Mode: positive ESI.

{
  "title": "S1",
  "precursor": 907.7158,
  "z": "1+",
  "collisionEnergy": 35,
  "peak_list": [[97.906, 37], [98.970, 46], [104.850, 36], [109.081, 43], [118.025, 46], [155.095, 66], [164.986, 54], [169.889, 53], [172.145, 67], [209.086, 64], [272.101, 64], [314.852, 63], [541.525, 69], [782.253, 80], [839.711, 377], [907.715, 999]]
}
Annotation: Ion formula C56H100KO6+; adduct and structure open. This ion alone may not settle the call. Observed at 12.3 min.

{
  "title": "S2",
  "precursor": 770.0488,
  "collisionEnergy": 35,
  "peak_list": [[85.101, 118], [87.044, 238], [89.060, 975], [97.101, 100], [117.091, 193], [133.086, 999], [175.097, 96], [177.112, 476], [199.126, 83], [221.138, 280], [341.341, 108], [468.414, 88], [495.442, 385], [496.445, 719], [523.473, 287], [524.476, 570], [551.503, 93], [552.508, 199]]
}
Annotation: Low-mass fragments fit 133.086 C6H13O3+, 117.091 C6H13O2+, 97.101 C7H13+, 89.060 C4H9O2+, 87.044 C4H7O2+, 85.101 C6H13+. No confident formula. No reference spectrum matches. The spectrum may be mixed. Observed at 12.0 min.

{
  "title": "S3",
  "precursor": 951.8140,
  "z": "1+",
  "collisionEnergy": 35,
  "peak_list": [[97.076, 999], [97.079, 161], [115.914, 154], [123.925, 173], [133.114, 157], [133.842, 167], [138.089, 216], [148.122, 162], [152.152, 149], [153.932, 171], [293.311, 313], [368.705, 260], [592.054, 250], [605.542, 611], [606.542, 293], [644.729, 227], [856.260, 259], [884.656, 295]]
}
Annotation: Ion formula probably C60H107N2O6+. This ion alone may not settle the call. Some main peaks are unassigned, so the spectrum may be mixed. Observed at 12.1 min.

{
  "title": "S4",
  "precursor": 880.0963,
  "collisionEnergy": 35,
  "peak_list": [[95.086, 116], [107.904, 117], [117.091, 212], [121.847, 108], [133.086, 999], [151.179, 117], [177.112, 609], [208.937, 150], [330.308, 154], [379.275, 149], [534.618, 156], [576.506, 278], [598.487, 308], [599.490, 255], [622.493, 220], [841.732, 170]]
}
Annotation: Low-mass fragments fit 133.086 C6H13O3+, 117.091 C6H13O2+, 95.086 C7H11+. No confident formula. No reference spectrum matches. Observed at 12.0 min.

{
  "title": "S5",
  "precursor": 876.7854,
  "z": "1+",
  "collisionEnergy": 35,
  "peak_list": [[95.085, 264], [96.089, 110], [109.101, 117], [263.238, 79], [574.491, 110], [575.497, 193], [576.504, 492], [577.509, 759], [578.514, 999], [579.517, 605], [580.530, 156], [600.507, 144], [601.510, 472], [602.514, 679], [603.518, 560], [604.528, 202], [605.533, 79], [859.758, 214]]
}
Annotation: Neutral losses: NH3 to 859.758. Low-mass fragments fit 109.101 C8H13+, 95.085 C7H11+. No confident formula. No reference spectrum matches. Observed at 12.1 min.

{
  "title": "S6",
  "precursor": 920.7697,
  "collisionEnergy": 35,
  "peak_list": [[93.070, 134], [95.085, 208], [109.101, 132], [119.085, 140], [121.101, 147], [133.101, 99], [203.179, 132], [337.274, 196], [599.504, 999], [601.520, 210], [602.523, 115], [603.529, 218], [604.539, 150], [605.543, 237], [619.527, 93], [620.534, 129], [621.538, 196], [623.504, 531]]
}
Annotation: Ion formula probably C59H102NO6+. The spectrum may be mixed. Observed at 11.5 min.
Peaks: m/z 93.070 C7H9+ | m/z 95.085 C7H11+ | m/z 109.101 C8H13+ | m/z 119.085 C9H11+ | m/z 121.101 C9H13+ | m/z 133.101 C10H13+ | m/z 203.179 C15H23+ | m/z 337.274 C21H37O3+ | m/z 599.504 C39H67O4+ | m/z 601.520 C39H69O4+ | m/z 619.527 C39H71O5+ | m/z 623.504 C41H67O4+

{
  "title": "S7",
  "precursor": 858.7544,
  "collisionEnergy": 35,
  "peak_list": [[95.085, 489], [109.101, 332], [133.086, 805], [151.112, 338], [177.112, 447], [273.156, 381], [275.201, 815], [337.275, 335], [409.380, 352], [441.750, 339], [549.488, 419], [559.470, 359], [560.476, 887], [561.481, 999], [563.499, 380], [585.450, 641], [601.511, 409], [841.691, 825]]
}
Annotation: Ion formula probably C54H100NO6+. Observed at 11.3 min.

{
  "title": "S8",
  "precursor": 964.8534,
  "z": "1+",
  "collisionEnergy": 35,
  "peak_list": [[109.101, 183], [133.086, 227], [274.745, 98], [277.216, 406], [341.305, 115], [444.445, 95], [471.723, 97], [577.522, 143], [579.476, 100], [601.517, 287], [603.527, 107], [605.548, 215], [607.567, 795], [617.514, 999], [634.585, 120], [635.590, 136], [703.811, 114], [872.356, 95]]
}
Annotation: Low-mass fragments fit 133.086 C6H13O3+, 109.101 C8H13+. No confident formula. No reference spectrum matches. Observed at 11.3 min.

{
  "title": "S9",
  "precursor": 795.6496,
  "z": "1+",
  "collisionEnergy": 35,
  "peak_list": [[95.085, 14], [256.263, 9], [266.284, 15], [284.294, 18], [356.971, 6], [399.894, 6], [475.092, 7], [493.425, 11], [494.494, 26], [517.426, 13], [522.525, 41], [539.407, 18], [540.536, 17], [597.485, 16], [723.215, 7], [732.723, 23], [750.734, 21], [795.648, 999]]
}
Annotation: Ion formula C49H88NaO6+; adduct and structure open. This ion alone may not settle the call. Observed at 11.1 min.

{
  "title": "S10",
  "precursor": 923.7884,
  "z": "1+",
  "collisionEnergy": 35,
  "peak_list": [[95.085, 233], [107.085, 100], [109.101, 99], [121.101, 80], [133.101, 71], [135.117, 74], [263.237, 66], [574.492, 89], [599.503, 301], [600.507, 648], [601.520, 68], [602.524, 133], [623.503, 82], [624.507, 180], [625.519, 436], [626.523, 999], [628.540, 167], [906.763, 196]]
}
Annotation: Ion formula C59H104NO6+; adduct and structure open. What was isolated is the M+1 isotope of that ion. Observed at 11.7 min.

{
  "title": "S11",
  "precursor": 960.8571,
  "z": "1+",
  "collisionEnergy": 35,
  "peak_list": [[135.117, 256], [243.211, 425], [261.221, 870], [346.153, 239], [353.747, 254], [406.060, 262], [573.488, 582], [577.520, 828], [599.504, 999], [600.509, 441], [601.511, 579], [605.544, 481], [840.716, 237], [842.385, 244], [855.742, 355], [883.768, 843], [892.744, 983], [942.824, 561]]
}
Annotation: Low-mass fragments fit 135.117 C10H15+. No confident formula. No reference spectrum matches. Observed at 12.2 min.

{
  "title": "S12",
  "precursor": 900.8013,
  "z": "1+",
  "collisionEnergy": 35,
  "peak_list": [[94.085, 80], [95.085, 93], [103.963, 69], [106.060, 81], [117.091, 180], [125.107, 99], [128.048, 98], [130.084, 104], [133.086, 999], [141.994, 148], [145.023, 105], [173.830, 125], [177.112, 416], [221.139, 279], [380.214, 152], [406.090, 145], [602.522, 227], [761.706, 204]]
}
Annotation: Ion formula probably C57H106NO6+. Observed at 11.9 min.
Peaks: m/z 95.085 C7H11+ | m/z 117.091 C6H13O2+

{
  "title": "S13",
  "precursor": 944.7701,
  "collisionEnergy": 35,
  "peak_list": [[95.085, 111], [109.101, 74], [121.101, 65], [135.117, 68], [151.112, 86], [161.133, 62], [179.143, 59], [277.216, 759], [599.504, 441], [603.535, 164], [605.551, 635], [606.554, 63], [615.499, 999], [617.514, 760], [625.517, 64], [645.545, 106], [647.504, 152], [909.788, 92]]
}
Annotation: Low-mass fragments fit 161.133 C12H17+, 151.112 C10H15O+, 135.117 C10H15+, 121.101 C9H13+, 109.101 C8H13+, 95.085 C7H11+. No confident formula. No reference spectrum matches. The spectrum may be mixed. Observed at 11.2 min.

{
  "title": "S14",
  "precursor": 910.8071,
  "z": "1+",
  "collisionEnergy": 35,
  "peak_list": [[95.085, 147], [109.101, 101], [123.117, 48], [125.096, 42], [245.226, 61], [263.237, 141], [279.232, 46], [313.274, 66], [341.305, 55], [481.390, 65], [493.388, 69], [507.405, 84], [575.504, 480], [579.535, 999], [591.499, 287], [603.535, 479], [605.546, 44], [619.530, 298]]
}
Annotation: Ion formula probably C55H108NO8+. Observed at 11.1 min.

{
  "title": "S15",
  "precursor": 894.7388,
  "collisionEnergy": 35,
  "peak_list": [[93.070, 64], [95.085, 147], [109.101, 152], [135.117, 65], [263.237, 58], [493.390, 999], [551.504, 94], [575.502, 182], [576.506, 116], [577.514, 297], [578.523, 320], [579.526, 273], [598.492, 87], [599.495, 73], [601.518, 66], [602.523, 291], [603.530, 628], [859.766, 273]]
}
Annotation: Low-mass fragments fit 135.117 C10H15+, 109.101 C8H13+, 95.085 C7H11+, 93.070 C7H9+. No confident formula. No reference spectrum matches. Observed at 10.9 min.

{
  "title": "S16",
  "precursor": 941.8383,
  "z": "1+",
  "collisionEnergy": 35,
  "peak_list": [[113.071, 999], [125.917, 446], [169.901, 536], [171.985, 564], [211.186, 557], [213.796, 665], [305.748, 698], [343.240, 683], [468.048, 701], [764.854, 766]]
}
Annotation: Ion formula probably C60H110NO6+. What was isolated is the M+1 isotope of that ion. Observed at 12.0 min.

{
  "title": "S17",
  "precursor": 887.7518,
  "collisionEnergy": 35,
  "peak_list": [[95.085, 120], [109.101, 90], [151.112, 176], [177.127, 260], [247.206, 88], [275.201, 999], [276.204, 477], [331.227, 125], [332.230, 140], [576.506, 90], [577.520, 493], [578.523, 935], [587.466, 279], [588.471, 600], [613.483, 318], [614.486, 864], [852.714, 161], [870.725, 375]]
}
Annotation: Ion formula C55H100NO7+; adduct and structure open. What was isolated is the M+1 isotope of that ion. The spectrum may be mixed. Observed at 11.7 min.

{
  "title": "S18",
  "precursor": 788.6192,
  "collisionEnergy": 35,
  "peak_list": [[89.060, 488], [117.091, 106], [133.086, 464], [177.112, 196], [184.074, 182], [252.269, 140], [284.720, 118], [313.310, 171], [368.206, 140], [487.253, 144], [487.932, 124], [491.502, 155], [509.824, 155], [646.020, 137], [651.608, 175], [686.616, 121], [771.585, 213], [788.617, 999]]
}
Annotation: Low-mass fragments fit 133.086 C6H13O3+, 117.091 C6H13O2+, 89.060 C4H9O2+. No confident formula. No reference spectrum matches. Observed at 11.4 min.

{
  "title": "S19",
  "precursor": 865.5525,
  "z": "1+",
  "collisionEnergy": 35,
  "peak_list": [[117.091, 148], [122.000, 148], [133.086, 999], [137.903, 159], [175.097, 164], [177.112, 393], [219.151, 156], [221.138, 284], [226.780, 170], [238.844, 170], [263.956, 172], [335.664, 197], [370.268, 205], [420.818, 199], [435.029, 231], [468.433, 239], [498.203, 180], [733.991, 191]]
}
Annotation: Low-mass fragments fit 133.086 C6H13O3+, 117.091 C6H13O2+. No confident formula. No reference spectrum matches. Observed at 12.0 min.

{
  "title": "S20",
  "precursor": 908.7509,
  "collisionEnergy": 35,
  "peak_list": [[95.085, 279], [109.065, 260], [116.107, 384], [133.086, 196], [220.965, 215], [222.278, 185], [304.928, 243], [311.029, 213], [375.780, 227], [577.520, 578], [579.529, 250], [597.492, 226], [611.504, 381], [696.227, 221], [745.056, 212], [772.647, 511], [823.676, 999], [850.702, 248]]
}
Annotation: Low-mass fragments fit 133.086 C6H13O3+, 116.107 C6H14NO+, 109.065 C7H9O+, 95.085 C7H11+. No confident formula. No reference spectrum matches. The spectrum may be mixed. Observed at 11.5 min.

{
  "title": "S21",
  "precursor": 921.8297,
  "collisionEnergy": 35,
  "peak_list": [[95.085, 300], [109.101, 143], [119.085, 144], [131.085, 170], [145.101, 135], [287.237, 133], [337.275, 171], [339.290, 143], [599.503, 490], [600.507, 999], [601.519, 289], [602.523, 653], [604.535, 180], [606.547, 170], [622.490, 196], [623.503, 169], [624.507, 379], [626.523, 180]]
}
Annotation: Ion formula C57H110NO7+; adduct and structure open. What was isolated is the M+1 isotope of that ion. Observed at 11.5 min.

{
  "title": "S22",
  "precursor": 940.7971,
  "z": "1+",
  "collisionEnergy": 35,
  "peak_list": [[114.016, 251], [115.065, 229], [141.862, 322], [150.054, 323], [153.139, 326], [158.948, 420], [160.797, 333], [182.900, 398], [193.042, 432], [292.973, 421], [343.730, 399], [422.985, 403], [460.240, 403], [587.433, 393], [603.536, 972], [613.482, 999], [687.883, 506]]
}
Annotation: Ion formula probably C57H107NNaO7+. This ion alone may not settle the call. Some main peaks are unassigned, so the spectrum may be mixed. Observed at 11.7 min.

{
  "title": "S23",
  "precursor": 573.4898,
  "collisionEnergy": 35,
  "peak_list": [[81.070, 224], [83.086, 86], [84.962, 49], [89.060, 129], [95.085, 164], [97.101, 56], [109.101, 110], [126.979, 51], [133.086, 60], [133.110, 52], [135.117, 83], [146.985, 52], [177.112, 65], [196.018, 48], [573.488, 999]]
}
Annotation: Ion formula probably C37H65O4+. Observed at 12.0 min.
Peaks: m/z 81.070 C6H9+ | m/z 83.086 C6H11+ | m/z 95.085 C7H11+ | m/z 97.101 C7H13+ | m/z 109.101 C8H13+ | m/z 135.117 C10H15+ | m/z 573.488 C37H65O4+ precursor

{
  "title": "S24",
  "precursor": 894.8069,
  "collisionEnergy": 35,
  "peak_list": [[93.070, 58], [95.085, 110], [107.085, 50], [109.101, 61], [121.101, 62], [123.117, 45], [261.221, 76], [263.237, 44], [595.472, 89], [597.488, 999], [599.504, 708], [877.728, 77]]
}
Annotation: Low-mass fragments fit 121.101 C9H13+, 109.101 C8H13+, 95.085 C7H11+, 93.070 C7H9+. No confident formula. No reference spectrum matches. The spectrum may be mixed. Observed at 11.3 min.

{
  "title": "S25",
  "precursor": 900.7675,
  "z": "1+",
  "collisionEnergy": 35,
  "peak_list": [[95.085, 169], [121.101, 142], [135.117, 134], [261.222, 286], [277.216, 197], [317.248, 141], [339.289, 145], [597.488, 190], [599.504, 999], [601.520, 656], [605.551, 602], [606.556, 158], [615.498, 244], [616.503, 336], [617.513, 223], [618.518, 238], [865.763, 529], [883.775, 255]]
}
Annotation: Ion formula probably C54H103NNaO7+. This ion alone may not settle the call. Observed at 11.0 min.
Peaks: m/z 95.085 C7H11+ | m/z 121.101 C9H13+ | m/z 135.117 C10H15+ | m/z 261.222 C18H29O+ | m/z 277.216 C18H29O2+ | m/z 317.248 C21H33O2+ | m/z 339.289 C21H39O3+ | m/z 601.520 C39H69O4+ | m/z 605.551 C39H73O4+ | m/z 615.498 C37H68NaO5+

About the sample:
Sample origin: Homo sapiens
Mass spectrometer: Obitrap ID-X Tribrid
Time: 2-10 days (fresh, pre-placement)
Material: tibial bone
Clinical group: deceased body donor
Method: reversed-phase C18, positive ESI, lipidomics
Decomposition stage: Fresh
Dataset: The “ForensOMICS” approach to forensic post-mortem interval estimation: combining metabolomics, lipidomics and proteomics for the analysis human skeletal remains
